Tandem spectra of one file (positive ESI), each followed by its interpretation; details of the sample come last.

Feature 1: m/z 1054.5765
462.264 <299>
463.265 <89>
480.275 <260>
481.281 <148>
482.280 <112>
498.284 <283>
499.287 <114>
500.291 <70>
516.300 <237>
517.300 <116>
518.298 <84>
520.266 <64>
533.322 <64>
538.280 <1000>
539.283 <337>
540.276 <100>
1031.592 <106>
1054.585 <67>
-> Ion formula C52H90N2NaO14S2+; adduct and structure open. The selected precursor is its M+1 isotope peak. Estimated probability 0.98. RT 4.8 min.

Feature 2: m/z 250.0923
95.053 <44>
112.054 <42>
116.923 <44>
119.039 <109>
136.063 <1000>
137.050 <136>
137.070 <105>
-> C10H12N5O3+; most likely C10H11N5O3 as [M+H]+. No structure assigned. A better scan would help confirm this. Estimated probability 0.79. RT 1.1 min.
Ranked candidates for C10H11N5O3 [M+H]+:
- 9% Nc1ncnc2c1ncn2C1OC(CO)C=C1O
- 5% Nc1ncnc2c1ncn2C1C=C(O)C(CO)O1 (in silico)
- 3% Nc1ncnc2c1ncn2C1OC(CO)C2OC21
- 83% something else

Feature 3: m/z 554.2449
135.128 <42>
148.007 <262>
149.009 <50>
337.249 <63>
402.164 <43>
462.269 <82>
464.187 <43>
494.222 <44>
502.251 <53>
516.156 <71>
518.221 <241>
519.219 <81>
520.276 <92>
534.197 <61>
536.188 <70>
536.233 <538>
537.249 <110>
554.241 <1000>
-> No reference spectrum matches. Ranked ion formulas (unconfirmed): C30H34F2N3O5+ (score 0.17, explains 78%); C27H35F3N3O6+ (score 0.11, explains 77%). RT 4.2 min.

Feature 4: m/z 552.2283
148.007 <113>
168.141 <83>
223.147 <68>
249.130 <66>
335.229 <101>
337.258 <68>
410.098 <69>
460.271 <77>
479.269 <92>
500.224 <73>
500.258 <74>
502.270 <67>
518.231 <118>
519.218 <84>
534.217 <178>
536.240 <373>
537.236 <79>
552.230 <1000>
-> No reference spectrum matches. Formula: undetermined. RT 4.5 min.

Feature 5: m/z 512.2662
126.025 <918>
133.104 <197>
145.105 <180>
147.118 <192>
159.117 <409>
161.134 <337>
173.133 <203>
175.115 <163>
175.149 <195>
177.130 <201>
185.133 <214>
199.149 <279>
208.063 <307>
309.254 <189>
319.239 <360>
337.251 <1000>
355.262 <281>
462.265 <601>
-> Best ion formula, uncertain: C26H42NO7S+. Estimated probability 0.59. RT 4.2 min.
Peak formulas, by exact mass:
- m/z 133.104 C7H17S+
- m/z 145.105 C8H17S+
- m/z 159.117 C12H15+
- m/z 161.134 C12H17+
- m/z 173.133 C13H17+
- m/z 175.115 C9H19OS+
- m/z 175.149 C13H19+
- m/z 177.130 C9H21OS+
- m/z 185.133 C14H17+
- m/z 199.149 C15H19+
- m/z 208.063 C7H14NO4S+
- m/z 337.251 C24H33O+
- m/z 355.262 C24H35O2+

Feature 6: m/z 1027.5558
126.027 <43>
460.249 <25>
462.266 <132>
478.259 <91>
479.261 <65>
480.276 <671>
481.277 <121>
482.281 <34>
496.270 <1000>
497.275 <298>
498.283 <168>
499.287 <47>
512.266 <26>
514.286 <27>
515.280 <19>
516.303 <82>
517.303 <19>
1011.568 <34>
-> Best ion formula, uncertain: C58H79N2O14+. A better scan would help confirm this. Estimated probability 0.70. RT 4.5 min.
Peak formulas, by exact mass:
- m/z 462.266 C29H36NO4+
- m/z 478.259 C29H36NO5+
- m/z 480.276 C29H38NO5+
- m/z 496.270 C29H38NO6+
- m/z 516.303 C22H46NO12+

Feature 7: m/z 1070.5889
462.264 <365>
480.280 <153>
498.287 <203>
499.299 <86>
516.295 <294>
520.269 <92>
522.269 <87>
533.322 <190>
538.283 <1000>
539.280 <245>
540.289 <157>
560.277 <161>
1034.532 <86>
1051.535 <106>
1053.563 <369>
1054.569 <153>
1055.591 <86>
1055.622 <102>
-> Ion formula C52H93N3NaO14S2+; adduct and structure open. Another ion of the same compound would help confirm this. Much of the strong signal is not assigned to this ion. RT 5.1 min.

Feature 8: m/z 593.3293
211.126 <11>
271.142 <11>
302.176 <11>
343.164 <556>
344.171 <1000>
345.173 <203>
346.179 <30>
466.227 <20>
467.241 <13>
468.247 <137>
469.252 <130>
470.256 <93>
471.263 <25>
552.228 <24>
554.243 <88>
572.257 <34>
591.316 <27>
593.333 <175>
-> C33H45N4O6+; most likely C33H44N4O6 as [M+H]+. No structure assigned. Class: Tetrapyrroles and derivatives. Estimated probability 0.86. RT 4.5 min.
Ranked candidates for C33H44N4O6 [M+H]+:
- 12% CCC1=C(C)C(=O)NC1CC1=NC(=Cc2[nH]c(CC3NC(=O)C(CC)C3C)c(C)c2CCC(=O)O)C(CCC(=O)O)=C1C (in silico)
- 4% CCC=C(C)C(Cc1[nH]c(C=C2N=C(CC3NC(=O)C(C)=C3CC)C(C)=C2CCC(=O)O)c(CCC(=O)O)c1C)NC=O
- 84% something else
Peak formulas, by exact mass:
- m/z 468.247 C26H34N3O5+
- m/z 469.252 C30H33N2O3+
- m/z 470.256 C27H36NO6+
- m/z 593.333 C33H45N4O6+ (precursor)

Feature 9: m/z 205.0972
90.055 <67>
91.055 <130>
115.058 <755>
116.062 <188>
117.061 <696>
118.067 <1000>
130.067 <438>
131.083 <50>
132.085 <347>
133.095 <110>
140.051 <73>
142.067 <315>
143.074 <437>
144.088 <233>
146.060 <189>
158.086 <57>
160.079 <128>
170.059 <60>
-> Best ion formula, uncertain: C11H13N2O2+. A better scan would help confirm this. Much of the strong signal is not assigned to this ion. RT 2.4 min.

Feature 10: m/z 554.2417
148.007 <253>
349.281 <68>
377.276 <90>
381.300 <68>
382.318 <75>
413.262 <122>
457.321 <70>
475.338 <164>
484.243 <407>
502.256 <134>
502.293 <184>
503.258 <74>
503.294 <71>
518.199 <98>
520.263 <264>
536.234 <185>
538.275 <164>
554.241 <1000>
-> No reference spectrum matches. Formula: undetermined. Precursor loses H2O to 536.234. RT 5.3 min.

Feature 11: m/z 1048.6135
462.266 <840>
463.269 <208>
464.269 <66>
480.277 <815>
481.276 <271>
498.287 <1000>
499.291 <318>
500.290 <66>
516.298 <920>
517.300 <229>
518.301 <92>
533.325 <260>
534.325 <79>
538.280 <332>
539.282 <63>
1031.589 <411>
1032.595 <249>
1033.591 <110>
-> Best ion formula, uncertain: C52H94N3O14S2+. Another ion of the same compound would help confirm this. Estimated probability 0.87. RT 4.6 min.
Peak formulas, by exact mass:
- m/z 1031.589 C52H91N2O14S2+ (NH3 lost)
- m/z 1032.595 C51H90N3O14S2+ (CH4 lost)

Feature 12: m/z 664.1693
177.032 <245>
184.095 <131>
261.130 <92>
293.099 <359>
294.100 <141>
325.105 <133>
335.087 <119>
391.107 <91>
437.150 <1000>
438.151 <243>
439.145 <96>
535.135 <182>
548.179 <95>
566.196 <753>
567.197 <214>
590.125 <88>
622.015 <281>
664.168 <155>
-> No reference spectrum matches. Formula: undetermined. Precursor loses H3PO4 to 566.196, C5H7NO3 to 535.135. RT 2.5 min.

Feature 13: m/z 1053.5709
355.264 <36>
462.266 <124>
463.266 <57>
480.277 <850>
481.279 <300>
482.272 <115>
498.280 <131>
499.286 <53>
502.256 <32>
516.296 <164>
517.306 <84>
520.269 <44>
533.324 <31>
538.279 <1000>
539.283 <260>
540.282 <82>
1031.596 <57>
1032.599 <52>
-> Ion formula C52H90N2NaO14S2+; adduct and structure open. Class: Steroids and steroid derivatives. Estimated probability 1.00. RT 4.3 min.

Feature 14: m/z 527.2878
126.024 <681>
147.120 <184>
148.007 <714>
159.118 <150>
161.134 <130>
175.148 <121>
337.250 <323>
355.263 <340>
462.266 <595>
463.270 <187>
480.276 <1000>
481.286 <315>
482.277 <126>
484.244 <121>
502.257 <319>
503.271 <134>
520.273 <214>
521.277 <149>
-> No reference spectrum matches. Formula: undetermined. Precursor loses CH2O2 to 481.286. By mass alone: 159.118 C12H15+. RT 4.3 min.

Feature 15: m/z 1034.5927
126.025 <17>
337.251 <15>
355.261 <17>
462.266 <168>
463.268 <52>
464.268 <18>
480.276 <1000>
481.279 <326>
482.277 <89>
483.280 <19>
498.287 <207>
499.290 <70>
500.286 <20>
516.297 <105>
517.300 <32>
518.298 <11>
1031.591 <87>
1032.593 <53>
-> Best ion formula, uncertain: C46H92N5O16S2+. Another ion of the same compound would help confirm this. Estimated probability 0.55. RT 4.3 min.

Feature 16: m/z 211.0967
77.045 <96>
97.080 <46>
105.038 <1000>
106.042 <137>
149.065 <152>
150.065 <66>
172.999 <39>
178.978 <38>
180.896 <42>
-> Ion formula C11H15O4+; adduct and structure open. A better scan would help confirm this. Much of the strong signal is not assigned to this ion. RT 4.0 min.

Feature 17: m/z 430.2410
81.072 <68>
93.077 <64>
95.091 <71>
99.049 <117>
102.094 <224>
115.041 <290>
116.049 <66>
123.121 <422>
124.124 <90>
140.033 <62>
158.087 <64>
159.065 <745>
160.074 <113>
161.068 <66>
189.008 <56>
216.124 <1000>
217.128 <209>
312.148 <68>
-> Best ion formula, uncertain: C21H36NO8+. A better scan would help confirm this. Estimated probability 0.78. RT 3.8 min.
Peak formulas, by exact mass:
- m/z 116.049 C8H6N+
- m/z 140.033 C6H6NO3+
- m/z 159.065 C7H11O4+
- m/z 216.124 C10H18NO4+

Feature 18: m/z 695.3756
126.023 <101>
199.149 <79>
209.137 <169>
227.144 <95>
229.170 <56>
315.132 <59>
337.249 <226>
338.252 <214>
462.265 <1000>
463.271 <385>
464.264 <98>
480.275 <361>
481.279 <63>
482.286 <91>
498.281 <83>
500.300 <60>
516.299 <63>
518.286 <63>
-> Best ion formula, uncertain: C32H59N2O12S+. Another ion of the same compound would help confirm this. Estimated probability 0.56. RT 4.4 min.
Peak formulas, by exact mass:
- m/z 126.023 C2H8NO3S+
- m/z 199.149 C15H19+
- m/z 209.137 C13H21S+
- m/z 227.144 C16H19O+
- m/z 229.170 C15H21N2+
- m/z 337.249 C19H33N2O3+
- m/z 463.271 C23H43O7S+
- m/z 500.300 C29H42NO6+

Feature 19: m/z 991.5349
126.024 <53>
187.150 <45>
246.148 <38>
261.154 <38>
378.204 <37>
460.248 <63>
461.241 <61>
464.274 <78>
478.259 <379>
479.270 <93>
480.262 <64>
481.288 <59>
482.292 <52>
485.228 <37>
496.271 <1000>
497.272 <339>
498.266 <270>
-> Best ion formula, uncertain: C52H83N2O12S2+. Class: Steroids and steroid derivatives. Another ion of the same compound would help confirm this. Estimated probability 0.87. RT 4.5 min.
Peak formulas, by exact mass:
- m/z 187.150 C11H23S+
- m/z 460.248 C29H34NO4+

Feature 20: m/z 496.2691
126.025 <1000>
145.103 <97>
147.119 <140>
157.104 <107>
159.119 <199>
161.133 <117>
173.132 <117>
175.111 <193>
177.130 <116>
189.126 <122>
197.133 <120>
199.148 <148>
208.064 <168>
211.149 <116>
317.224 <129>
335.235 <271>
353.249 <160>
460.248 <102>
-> C26H42NO6S+; most likely C26H41NO6S as [M+H]+. No structure assigned. Class: Steroids and steroid derivatives. Estimated probability 0.81. RT 4.5 min.
Peak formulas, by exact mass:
- m/z 147.119 C8H19S+
- m/z 157.104 C9H17S+
- m/z 161.133 C12H17+
- m/z 173.132 C13H17+
- m/z 175.111 C12H15O+
- m/z 177.130 C9H21OS+
- m/z 189.126 C13H17O+
- m/z 197.133 C15H17+
- m/z 199.148 C15H19+
- m/z 208.064 C7H14NO4S+
- m/z 211.149 C16H19+
- m/z 317.224 C24H29+
- m/z 335.235 C24H31O+

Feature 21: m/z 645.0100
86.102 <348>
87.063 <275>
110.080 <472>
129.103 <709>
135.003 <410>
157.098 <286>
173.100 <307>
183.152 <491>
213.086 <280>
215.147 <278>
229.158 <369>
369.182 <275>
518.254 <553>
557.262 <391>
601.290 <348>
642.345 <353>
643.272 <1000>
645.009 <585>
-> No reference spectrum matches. Formula: undetermined. By mass alone: 129.103 C6H13N2O+. RT 3.8 min.

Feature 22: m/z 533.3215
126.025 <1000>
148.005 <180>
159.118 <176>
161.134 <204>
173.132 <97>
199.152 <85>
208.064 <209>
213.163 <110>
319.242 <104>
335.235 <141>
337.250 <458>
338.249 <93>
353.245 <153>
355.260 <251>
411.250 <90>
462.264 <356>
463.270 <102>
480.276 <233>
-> C26H49N2O7S+; most likely C26H45NO7S as [M+NH4]+. No structure assigned. Class: Steroids and steroid derivatives. Estimated probability 0.93. RT 4.4 min.
Ranked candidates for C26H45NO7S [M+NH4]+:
- 27% taurohyocholic acid, CC(CCC(=O)NCCS(=O)(=O)O)C1CCC2C3C(O)C(O)C4CC(O)CCC4(C)C3CCC12C
- 5% CC(CCC(=O)NCCS(=O)(=O)O)C1CCC2C3(O)CCC4CC(O)CCC4(C)C3CC(O)C12C
- 4% CC(CCC(=O)NCCS(=O)(=O)O)C1CCC2(O)C3C(O)CC4CC(O)CCC4(C)C3CCC12C
- 64% something else
Peak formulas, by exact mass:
- m/z 148.005 C4H6NO3S+
- m/z 159.118 C12H15+
- m/z 173.132 C13H17+
- m/z 199.152 C12H23S+
- m/z 208.064 C7H14NO4S+
- m/z 213.163 C16H21+
- m/z 338.249 C23H32NO+
- m/z 355.260 C19H35N2O4+
- m/z 463.270 C23H43O7S+ (C3H6N2 lost)
- m/z 480.276 C26H42NO5S+ (2 H2O + NH3 lost)

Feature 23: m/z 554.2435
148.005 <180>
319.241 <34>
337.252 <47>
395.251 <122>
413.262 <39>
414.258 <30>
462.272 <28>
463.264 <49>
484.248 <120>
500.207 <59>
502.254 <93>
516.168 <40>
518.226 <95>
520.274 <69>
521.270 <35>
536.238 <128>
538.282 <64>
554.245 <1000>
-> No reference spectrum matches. Formula: undetermined. Precursor loses H2O to 536.238, 2 H2O to 518.226. RT 4.7 min.

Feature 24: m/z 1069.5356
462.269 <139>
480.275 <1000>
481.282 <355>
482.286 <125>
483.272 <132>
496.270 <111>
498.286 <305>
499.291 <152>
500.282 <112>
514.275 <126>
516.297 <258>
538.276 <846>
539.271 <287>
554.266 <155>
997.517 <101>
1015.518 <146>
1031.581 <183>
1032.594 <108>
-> Best ion formula, uncertain: C52H90KN2O14S2+. Another ion of the same compound would help confirm this. Estimated probability 0.84. RT 4.3 min.
Peak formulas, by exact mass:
- m/z 1015.518 C52H84KN2O11S2+ (3 H2O lost)

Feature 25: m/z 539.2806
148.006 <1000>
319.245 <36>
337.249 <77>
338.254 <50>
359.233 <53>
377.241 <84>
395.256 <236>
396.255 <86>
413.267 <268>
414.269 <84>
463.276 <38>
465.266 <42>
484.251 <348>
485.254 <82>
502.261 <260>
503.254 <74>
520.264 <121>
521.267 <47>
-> [M+Na]+ of C26H45NO7S; probably Taurocholic acid, CC(CCC(=O)NCCS(=O)(=O)O)C1CCC2C3C(O)CC4CC(O)CCC4(C)C3CC(O)C12C or a near isomer. The selected precursor is its M+1 isotope peak. Estimated probability 0.76. RT 4.7 min.

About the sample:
Species: Mus musculus
MS platform: maXis 4G
Preparation in this study: Samples extracted with methanol-water (7:3) with sulfadimethoxine internal standard; reverse phase C18 LC-MS on a maXis qTOF, positive electrospray.
Treatment: taurocholic acid gavage
Material: gallbladder
Extract: methanol-water (7:3)
Title: Bile acids gavage experiment
